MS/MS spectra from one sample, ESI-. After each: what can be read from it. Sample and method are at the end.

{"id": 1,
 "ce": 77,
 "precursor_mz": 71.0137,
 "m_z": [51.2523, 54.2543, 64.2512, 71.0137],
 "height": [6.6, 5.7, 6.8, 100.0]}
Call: The ion is C3H3O2-. Another ion of the same compound would help confirm this. Eluted at 13.5 min.

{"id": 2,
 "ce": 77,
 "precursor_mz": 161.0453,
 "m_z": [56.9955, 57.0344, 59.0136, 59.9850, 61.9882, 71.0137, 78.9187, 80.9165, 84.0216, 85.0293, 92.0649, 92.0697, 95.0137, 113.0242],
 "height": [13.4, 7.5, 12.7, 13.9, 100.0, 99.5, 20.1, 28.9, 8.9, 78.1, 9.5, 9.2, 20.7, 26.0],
 "ann": ["", "C3H5O- loss of C3H4O4", "C2H3O2- loss of C4H6O3", "", "", "C3H3O2- loss of C3H6O3", "", "", "", "C4H5O2- loss of C2H4O3", "", "", "C5H3O2- loss of CH6O3", "C5H5O3- loss of CH4O2"]}
Call: Tentative composition C6H9O5-. Confidence 0.89. Eluted at 13.5 min.

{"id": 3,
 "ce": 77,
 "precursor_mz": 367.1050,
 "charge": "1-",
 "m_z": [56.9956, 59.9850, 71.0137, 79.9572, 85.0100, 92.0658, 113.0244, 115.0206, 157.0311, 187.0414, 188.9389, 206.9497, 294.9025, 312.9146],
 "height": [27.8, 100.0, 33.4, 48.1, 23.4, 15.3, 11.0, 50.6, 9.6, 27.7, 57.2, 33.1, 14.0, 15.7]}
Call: No confident match or formula. The spectrum may be mixed. Eluted at 13.5 min.

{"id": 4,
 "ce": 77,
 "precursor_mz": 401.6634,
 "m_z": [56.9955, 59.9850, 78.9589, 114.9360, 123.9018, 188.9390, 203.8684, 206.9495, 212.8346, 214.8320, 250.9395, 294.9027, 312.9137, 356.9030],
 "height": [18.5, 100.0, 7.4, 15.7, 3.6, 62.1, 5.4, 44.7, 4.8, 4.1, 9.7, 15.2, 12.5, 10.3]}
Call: Likely inorganic or metal-containing ion. Confidence 0.80. The spectrum may be mixed. Eluted at 13.5 min.

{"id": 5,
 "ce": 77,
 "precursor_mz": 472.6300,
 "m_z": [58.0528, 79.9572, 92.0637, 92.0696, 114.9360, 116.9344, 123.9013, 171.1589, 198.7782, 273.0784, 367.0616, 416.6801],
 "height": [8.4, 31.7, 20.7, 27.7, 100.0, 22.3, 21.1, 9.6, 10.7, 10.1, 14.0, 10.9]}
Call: Likely inorganic or metal-containing ion. Confidence 0.80. Eluted at 13.5 min.

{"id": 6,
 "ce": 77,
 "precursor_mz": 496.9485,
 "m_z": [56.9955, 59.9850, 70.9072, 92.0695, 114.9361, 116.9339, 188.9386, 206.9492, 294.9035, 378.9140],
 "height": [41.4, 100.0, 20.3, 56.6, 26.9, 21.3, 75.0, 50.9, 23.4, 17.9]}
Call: Likely inorganic or metal-containing ion. Confidence 0.65. Eluted at 13.5 min.

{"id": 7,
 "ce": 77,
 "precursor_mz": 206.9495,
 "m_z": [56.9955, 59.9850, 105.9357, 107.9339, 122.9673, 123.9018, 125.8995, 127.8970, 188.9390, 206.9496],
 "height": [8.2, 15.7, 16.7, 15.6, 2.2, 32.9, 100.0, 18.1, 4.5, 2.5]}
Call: Likely inorganic or metal-containing ion. Confidence 0.80. Eluted at 13.5 min.

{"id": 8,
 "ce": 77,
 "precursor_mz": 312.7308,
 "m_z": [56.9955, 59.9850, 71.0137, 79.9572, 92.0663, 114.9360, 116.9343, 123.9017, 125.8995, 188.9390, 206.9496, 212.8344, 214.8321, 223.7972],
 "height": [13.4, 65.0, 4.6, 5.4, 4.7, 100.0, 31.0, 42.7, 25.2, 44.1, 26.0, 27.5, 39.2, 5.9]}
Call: Likely inorganic or metal-containing ion. Confidence 0.80. Eluted at 13.6 min.

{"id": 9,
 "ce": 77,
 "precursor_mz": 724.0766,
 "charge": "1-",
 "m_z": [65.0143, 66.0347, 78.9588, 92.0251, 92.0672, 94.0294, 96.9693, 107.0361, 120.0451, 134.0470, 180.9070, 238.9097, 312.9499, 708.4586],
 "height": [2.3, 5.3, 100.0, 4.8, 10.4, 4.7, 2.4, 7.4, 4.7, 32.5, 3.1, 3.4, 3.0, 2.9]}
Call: No confident match or formula. Eluted at 13.6 min.

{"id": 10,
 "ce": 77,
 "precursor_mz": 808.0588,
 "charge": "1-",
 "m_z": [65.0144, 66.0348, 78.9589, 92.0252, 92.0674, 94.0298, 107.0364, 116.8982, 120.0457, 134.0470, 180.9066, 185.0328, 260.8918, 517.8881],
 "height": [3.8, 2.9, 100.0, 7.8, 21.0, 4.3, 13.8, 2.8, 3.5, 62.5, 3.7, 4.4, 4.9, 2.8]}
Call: No annotation. Eluted at 13.7 min.

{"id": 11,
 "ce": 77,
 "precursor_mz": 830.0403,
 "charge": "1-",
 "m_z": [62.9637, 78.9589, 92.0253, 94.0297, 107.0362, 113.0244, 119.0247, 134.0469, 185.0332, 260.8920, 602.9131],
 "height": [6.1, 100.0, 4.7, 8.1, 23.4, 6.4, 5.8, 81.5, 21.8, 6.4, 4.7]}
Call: Unassigned. Eluted at 13.7 min.

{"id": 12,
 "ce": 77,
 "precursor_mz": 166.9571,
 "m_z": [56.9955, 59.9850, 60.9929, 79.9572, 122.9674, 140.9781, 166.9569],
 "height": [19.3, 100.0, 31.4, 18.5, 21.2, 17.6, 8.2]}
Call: Likely inorganic or metal-containing ion. Confidence 0.80. Eluted at 13.7 min.

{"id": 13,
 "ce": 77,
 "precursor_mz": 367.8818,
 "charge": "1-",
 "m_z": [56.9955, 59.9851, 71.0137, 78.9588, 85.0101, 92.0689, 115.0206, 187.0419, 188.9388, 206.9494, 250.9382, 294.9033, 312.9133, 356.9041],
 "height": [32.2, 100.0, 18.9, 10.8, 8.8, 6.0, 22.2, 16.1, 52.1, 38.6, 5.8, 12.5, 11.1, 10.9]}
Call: Likely inorganic or metal-containing ion. Confidence 0.80. The spectrum may be mixed. Eluted at 13.7 min.

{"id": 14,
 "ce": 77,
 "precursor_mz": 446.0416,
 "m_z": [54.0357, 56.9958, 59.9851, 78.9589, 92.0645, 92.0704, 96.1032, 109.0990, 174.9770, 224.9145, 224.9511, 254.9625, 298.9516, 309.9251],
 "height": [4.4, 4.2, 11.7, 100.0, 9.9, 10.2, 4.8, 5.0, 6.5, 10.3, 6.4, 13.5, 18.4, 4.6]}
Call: Likely inorganic or metal-containing ion. Confidence 0.80. Eluted at 13.7 min.

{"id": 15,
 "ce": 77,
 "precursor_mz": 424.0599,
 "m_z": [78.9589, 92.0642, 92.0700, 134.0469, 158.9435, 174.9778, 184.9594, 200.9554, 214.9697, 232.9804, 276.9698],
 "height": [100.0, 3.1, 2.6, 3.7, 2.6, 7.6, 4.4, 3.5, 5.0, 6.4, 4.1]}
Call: Likely inorganic or metal-containing ion. Confidence 0.80. Eluted at 13.7 min.

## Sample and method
MS platform: Thermo Q Exactive Orbitrap
Study design: Ovarian cancer cell lines OVCAR-5 and CaOV3 and their carboplatin-resistant derivatives were compared by untargeted metabolomics to find features of chemoresistance. Media-only controls, extraction blanks and pooled QCs were also run.
Method: MS/MS negative mode
Run type: pooled QC
Run details: chromatography: HILIC; SeQuant ZIC-pHILIC (150 x 4.2 mm, 5 um); material: Cultured cells
Title: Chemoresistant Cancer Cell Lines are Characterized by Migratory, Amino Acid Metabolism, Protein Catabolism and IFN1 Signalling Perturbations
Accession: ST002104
